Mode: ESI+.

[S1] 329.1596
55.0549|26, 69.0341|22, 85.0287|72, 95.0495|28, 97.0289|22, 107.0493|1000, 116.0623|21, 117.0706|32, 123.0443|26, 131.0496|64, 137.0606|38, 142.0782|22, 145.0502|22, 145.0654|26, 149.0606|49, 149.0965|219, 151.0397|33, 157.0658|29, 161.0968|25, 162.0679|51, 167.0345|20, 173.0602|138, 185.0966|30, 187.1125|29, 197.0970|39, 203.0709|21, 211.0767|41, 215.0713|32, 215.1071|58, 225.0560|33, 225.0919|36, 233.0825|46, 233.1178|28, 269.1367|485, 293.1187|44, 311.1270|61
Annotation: Tentatively Rhododendrin, CC(CCc1ccc(O)cc1)OC1OC(CO)C(O)C(O)C1O or a related isomer (C16H24O7, [M+H]+). Estimated probability 0.51. RT 2.5 min.
Fragment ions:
  m/z 85.0287 C4H5O2+
  m/z 107.0493 C7H7O+
  m/z 131.0496 C9H7O+
  m/z 149.0606 C9H9O2+
  m/z 149.0965 C10H13O+
  m/z 173.0602 C11H9O2+
  m/z 215.1071 C14H15O2+
Structure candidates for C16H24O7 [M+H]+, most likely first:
  Rhododendrin, CC(CCc1ccc(O)cc1)OC1OC(CO)C(O)C(O)C1O 0.38
  CC(O)CCc1ccc(OC2OC(CO)C(O)C(O)C2O)cc1 0.06
  not listed 0.56

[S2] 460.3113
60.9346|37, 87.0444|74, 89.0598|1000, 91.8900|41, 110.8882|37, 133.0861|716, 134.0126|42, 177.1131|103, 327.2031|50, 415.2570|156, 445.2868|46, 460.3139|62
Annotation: [M+NH4]+ of C20H42O10; best candidate, uncertain: PEG-10EO, CCOCCOCCOCCOCCOCCOCCOCCOCCOCCO. Estimated probability 0.53. RT 2.4 min.
Fragment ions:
  m/z 87.0444 C4H7O2+
  m/z 89.0598 C4H9O2+
  m/z 133.0861 C6H13O3+
  m/z 177.1131 C8H17O4+
  m/z 460.3139 precursor
Structure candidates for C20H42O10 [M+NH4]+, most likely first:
  PEG-10EO, CCOCCOCCOCCOCCOCCOCCOCCOCCOCCO 0.53
  not listed 0.47

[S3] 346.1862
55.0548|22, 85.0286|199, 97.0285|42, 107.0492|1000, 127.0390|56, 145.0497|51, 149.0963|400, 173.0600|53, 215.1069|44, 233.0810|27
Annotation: [M+NH4]+ of C16H24O7; probably Rhododendrin, CC(CCc1ccc(O)cc1)OC1OC(CO)C(O)C(O)C1O or a near isomer. Likely class: Fatty Acyls. Estimated probability 0.70. RT 2.4 min.
Fragment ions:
  m/z 85.0286 C4H5O2+
  m/z 97.0285 C5H5O2+
  m/z 107.0492 C7H7O+
  m/z 127.0390 C6H7O3+
  m/z 145.0497 C6H9O4+
  m/z 149.0963 C10H13O+
  m/z 173.0600 C11H9O2+
  m/z 215.1069 C14H15O2+
Structure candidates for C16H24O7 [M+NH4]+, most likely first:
  Rhododendrin, CC(CCc1ccc(O)cc1)OC1OC(CO)C(O)C(O)C1O 0.70
  CC(O)CCc1ccc(OC2OC(CO)C(O)C(O)C2O)cc1 0.06
  not listed 0.24

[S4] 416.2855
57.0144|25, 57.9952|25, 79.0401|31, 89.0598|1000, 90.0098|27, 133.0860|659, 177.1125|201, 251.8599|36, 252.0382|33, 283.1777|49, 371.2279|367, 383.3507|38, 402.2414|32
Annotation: Likely formula C18H38O9 ([M+NH4]+, ion C18H42NO9+). Likely class: Organooxygen compounds. Estimated probability 0.82. RT 2.3 min.
Fragment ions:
  m/z 89.0598 C4H9O2+
  m/z 133.0860 C6H13O3+
  m/z 177.1125 C8H17O4+
  m/z 371.2279 C16H35O9+
Structure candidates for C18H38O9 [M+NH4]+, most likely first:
  3,6,9,12,15,18,21,24-octaoxahexacosan-1-ol, CCOCCOCCOCCOCCOCCOCCOCCOCCO 0.41
  not listed 0.59

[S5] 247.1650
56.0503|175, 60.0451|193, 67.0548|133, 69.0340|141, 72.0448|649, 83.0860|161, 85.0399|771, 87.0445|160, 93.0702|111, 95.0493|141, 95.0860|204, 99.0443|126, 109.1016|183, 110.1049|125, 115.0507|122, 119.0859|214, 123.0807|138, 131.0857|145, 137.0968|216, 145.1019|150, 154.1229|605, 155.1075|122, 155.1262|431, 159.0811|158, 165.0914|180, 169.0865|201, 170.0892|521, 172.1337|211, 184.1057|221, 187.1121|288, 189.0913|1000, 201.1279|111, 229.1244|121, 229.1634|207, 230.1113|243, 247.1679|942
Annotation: Precursor loses C2H5NO2 to 172.1337. Fragments with one fitting formula: 172.1337 C9H18NO2+, 154.1229 C9H16NO+, 115.0507 C4H7N2O2+, 109.1016 C8H13+, 99.0443 C5H7O2+, 95.0860 C7H11+, 87.0445 C4H7O2+, 85.0399 C3H5N2O+, 83.0860 C6H11+, 72.0448 C3H6NO+, 69.0340 C4H5O+. RT 2.5 min.

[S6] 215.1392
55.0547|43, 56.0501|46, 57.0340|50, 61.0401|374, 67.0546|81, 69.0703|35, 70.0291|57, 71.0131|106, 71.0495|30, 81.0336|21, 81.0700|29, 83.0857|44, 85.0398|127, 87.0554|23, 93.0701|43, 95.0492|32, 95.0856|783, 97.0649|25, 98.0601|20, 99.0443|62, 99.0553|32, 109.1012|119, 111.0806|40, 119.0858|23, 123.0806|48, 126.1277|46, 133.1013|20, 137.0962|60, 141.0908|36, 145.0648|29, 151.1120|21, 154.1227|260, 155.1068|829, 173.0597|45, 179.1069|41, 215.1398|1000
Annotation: [M+H]+ of C10H18N2O3; best candidate, uncertain: Dethiobiotin, CC1NC(=O)NC1CCCCCC(=O)O. Estimated probability 0.59. RT 2.4 min.
Fragment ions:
  m/z 55.0547 C4H7+
  m/z 56.0501 C3H6N+
  m/z 57.0340 C3H5O+
  m/z 67.0546 C5H7+
  m/z 69.0703 C5H9+
  m/z 70.0291 C3H4NO+
  m/z 71.0131 C3H3O2+
  m/z 83.0857 C6H11+
  m/z 85.0398 C3H5N2O+
  m/z 93.0701 C7H9+
  m/z 95.0856 C7H11+
  m/z 99.0443 C5H7O2+
  m/z 109.1012 C8H13+
  m/z 111.0806 C7H11O+
  m/z 123.0806 C8H11O+
  m/z 126.1277 C8H16N+
  m/z 137.0962 C9H13O+
  m/z 141.0908 C8H13O2+
  m/z 154.1227 C9H16NO+
  m/z 155.1068 C9H15O2+
  m/z 215.1398 precursor
Structure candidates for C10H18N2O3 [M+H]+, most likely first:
  Dethiobiotin, CC1NC(=O)NC1CCCCCC(=O)O 0.59
  not listed 0.41

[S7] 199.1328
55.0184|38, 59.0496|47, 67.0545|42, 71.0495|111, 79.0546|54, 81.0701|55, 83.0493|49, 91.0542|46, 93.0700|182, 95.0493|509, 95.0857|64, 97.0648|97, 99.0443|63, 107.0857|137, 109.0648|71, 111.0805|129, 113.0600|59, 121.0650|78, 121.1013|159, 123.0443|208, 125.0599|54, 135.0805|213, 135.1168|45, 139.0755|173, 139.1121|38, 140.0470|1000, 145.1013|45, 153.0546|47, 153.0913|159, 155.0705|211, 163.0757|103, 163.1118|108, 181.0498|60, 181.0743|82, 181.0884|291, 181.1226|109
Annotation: Likely formula C11H18O3 ([M+H]+, ion C11H19O3+). Estimated probability 0.84. RT 2.3 min.
Fragment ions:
  m/z 59.0496 C3H7O+
  m/z 67.0545 C5H7+
  m/z 71.0495 C4H7O+
  m/z 79.0546 C6H7+
  m/z 81.0701 C6H9+
  m/z 83.0493 C5H7O+
  m/z 91.0542 C7H7+
  m/z 93.0700 C7H9+
  m/z 95.0493 C6H7O+
  m/z 95.0857 C7H11+
  m/z 97.0648 C6H9O+
  m/z 99.0443 C5H7O2+
  m/z 107.0857 C8H11+
  m/z 109.0648 C7H9O+
  m/z 111.0805 C7H11O+
  m/z 113.0600 C6H9O2+
  m/z 121.0650 C8H9O+
  m/z 121.1013 C9H13+
  m/z 125.0599 C7H9O2+
  m/z 135.0805 C9H11O+
  m/z 135.1168 C10H15+
  m/z 139.0755 C8H11O2+
  m/z 145.1013 C11H13+
  m/z 153.0913 C9H13O2+
  m/z 155.0705 C8H11O3+
  m/z 163.1118 C11H15O+
  m/z 181.1226 C11H17O2+

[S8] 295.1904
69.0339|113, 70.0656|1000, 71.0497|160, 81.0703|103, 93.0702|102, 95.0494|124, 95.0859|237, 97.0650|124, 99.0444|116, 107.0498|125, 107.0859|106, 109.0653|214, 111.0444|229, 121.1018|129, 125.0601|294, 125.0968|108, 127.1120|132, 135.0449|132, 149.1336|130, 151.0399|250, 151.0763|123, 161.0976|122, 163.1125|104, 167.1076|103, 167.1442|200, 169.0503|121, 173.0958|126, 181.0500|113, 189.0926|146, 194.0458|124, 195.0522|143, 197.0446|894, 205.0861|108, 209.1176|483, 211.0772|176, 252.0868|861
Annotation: Fragments with one fitting formula: 127.1120 C8H15O+, 125.0601 C7H9O2+, 111.0444 C6H7O2+, 109.0653 C7H9O+, 107.0859 C8H11+, 99.0444 C5H7O2+, 97.0650 C6H9O+, 95.0859 C7H11+, 95.0494 C6H7O+, 93.0702 C7H9+, 81.0703 C6H9+, 70.0656 C4H8N+, 69.0339 C4H5O+. Commonly read as 70.0656 (proline immonium), though other structures fit. RT 2.3 min.

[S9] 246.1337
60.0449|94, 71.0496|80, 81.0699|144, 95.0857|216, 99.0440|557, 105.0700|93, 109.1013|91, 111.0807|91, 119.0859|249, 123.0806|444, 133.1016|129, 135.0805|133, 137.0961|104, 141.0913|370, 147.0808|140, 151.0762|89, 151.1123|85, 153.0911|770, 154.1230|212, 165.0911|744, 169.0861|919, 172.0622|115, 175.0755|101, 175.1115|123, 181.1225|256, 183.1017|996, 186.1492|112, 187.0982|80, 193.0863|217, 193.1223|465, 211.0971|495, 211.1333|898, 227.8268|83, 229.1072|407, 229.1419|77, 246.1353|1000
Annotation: Tentative composition C11H20NO5+. Estimated probability 0.81. RT 2.3 min.
Fragment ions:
  m/z 71.0496 C4H7O+
  m/z 81.0699 C6H9+
  m/z 95.0857 C7H11+
  m/z 99.0440 C5H7O2+
  m/z 105.0700 C8H9+
  m/z 109.1013 C8H13+
  m/z 111.0807 C7H11O+
  m/z 119.0859 C9H11+
  m/z 123.0806 C8H11O+
  m/z 133.1016 C10H13+
  m/z 135.0805 C9H11O+
  m/z 137.0961 C9H13O+
  m/z 141.0913 C8H13O2+
  m/z 147.0808 C10H11O+
  m/z 151.0762 C9H11O2+
  m/z 151.1123 C10H15O+
  m/z 153.0911 C9H13O2+
  m/z 154.1230 C9H16NO+
  m/z 165.0911 C10H13O2+
  m/z 169.0861 C9H13O3+
  m/z 175.0755 C11H11O2+
  m/z 183.1017 C10H15O3+
  m/z 193.0863 C11H13O3+
  m/z 211.0971 C11H15O4+
  m/z 229.1072 C11H17O5+
  m/z 246.1353 precursor

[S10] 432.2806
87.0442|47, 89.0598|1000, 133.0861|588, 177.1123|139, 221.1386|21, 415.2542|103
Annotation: Likely Nonaethylene glycol, OCCOCCOCCOCCOCCOCCOCCOCCOCCO (C18H38O10, [M+NH4]+). Likely class: Organooxygen compounds. Estimated probability 0.88. RT 2.4 min.
Fragment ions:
  m/z 87.0442 C4H7O2+
  m/z 89.0598 C4H9O2+ (*CCOCCO)
  m/z 133.0861 C6H13O3+ (*CCOCCOCCO)
  m/z 177.1123 C8H17O4+ (*CCOCCOCCOCCO)
  m/z 415.2542 C18H39O10+
Structure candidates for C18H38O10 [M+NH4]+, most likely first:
  Nonaethylene glycol, OCCOCCOCCOCCOCCOCCOCCOCCOCCO 0.88
  not listed 0.12

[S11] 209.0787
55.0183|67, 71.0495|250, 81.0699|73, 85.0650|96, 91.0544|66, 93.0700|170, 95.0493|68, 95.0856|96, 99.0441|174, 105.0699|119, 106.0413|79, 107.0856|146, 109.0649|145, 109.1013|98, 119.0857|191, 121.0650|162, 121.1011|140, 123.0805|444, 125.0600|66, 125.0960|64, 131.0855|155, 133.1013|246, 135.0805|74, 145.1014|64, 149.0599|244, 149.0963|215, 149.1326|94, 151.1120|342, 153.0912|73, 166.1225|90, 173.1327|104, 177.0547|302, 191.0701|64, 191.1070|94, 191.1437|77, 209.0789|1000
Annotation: Likely formula C9H14O4 ([M+Na]+, ion C9H14NaO4+). Another ion of the same compound would help confirm this. Estimated probability 0.79. RT 2.3 min.
Fragment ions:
  m/z 55.0183 C3H3O+
  m/z 71.0495 C4H7O+
  m/z 81.0699 C6H9+
  m/z 85.0650 C5H9O+
  m/z 91.0544 C7H7+
  m/z 93.0700 C7H9+
  m/z 95.0493 C6H7O+
  m/z 95.0856 C7H11+
  m/z 99.0441 C5H7O2+
  m/z 105.0699 C8H9+
  m/z 106.0413 C7H6O+•
  m/z 107.0856 C8H11+
  m/z 109.0649 C7H9O+
  m/z 121.0650 C8H9O+
  m/z 123.0805 C8H11O+
  m/z 125.0600 C7H9O2+
  m/z 125.0960 C8H13O+
  m/z 135.0805 C9H11O+
  m/z 149.0599 C9H9O2+
  m/z 209.0789 precursor

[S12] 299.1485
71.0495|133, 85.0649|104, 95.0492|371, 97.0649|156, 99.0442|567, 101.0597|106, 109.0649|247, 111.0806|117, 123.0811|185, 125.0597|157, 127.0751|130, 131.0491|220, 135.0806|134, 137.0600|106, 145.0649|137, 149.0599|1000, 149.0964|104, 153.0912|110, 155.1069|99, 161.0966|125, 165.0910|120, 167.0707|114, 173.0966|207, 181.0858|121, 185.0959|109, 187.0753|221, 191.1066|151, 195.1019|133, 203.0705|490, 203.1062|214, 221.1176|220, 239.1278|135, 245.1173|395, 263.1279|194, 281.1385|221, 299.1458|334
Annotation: Tentative composition C15H23O6+. Estimated probability 0.57. RT 2.5 min.
Fragment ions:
  m/z 71.0495 C4H7O+
  m/z 85.0649 C5H9O+
  m/z 95.0492 C6H7O+
  m/z 97.0649 C6H9O+
  m/z 99.0442 C5H7O2+
  m/z 101.0597 C5H9O2+
  m/z 109.0649 C7H9O+
  m/z 111.0806 C7H11O+
  m/z 123.0811 C8H11O+
  m/z 125.0597 C7H9O2+
  m/z 127.0751 C7H11O2+
  m/z 131.0491 C9H7O+
  m/z 135.0806 C9H11O+
  m/z 137.0600 C8H9O2+
  m/z 145.0649 C10H9O+
  m/z 149.0599 C9H9O2+
  m/z 149.0964 C10H13O+
  m/z 153.0912 C9H13O2+
  m/z 155.1069 C9H15O2+
  m/z 161.0966 C11H13O+
  m/z 165.0910 C10H13O2+
  m/z 167.0707 C9H11O3+
  m/z 173.0966 C12H13O+
  m/z 181.0858 C10H13O3+
  m/z 185.0959 C13H13O+
  m/z 187.0753 C12H11O2+
  m/z 191.1066 C12H15O2+
  m/z 195.1019 C11H15O3+
  m/z 203.0705 C12H11O3+
  m/z 203.1062 C13H15O2+
  m/z 221.1176 C13H17O3+
  m/z 239.1278 C13H19O4+
  m/z 245.1173 C15H17O3+
  m/z 263.1279 C15H19O4+
  m/z 281.1385 C15H21O5+
  m/z 299.1458 precursor

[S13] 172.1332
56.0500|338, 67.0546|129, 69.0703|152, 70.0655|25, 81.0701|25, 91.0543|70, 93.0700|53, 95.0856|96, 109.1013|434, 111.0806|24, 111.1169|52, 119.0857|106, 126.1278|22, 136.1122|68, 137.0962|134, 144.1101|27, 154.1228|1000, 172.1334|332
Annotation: Likely formula C9H17NO2 ([M+H]+, ion C9H18NO2+). Estimated probability 0.76. RT 2.5 min.
Fragment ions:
  m/z 56.0500 C3H6N+
  m/z 67.0546 C5H7+
  m/z 69.0703 C5H9+
  m/z 91.0543 C7H7+
  m/z 93.0700 C7H9+
  m/z 95.0856 C7H11+
  m/z 109.1013 C8H13+
  m/z 111.1169 C8H15+
  m/z 119.0857 C9H11+
  m/z 136.1122 C9H14N+
  m/z 137.0962 C9H13O+
  m/z 154.1228 C9H16NO+
  m/z 172.1334 precursor

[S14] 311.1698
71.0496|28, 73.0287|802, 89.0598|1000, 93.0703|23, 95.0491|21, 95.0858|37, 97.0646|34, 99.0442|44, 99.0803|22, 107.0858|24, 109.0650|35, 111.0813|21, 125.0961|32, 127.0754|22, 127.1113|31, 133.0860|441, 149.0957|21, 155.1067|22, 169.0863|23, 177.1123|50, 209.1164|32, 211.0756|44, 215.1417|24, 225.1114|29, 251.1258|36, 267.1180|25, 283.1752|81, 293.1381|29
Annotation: [M+H]+ of C13H26O8; best candidate, uncertain: O=COCCOCCOCCOCCOCCOCCO. Likely class: Carboxylic acids and derivatives. Estimated probability 0.69. RT 2.3 min.
Fragment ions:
  m/z 73.0287 C3H5O2+
  m/z 89.0598 C4H9O2+
  m/z 99.0442 C5H7O2+
  m/z 133.0860 C6H13O3+
  m/z 177.1123 C8H17O4+
  m/z 283.1752 C12H27O7+
Structure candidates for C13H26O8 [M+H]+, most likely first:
  O=COCCOCCOCCOCCOCCOCCO 0.69
  O=C(O)CCOCCOCCOCCOCCOCCO 0.03
  not listed 0.28

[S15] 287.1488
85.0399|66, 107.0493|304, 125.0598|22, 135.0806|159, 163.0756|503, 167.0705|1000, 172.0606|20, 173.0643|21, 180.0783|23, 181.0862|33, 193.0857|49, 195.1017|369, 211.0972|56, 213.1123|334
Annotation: [M+H]+ of C14H22O6; best candidate, uncertain: COc1cc(CCCO)cc(OC)c1OC(CO)CO. Likely class: Benzene and substituted derivatives. Estimated probability 0.67. RT 2.3 min.
Fragment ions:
  m/z 107.0493 C7H7O+
  m/z 135.0806 C9H11O+
  m/z 167.0705 C9H11O3+
  m/z 193.0857 C11H13O3+
  m/z 195.1017 C11H15O3+
  m/z 211.0972 C11H15O4+
  m/z 213.1123 C11H17O4+
Structure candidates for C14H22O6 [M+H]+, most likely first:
  COc1cc(CCCO)cc(OC)c1OC(CO)CO 0.67
  not listed 0.33

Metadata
Sample origin: Homo sapiens
Mass spectrometer: Q Exactive
Material: skin swab
Title: Pharm vs Control Skin study
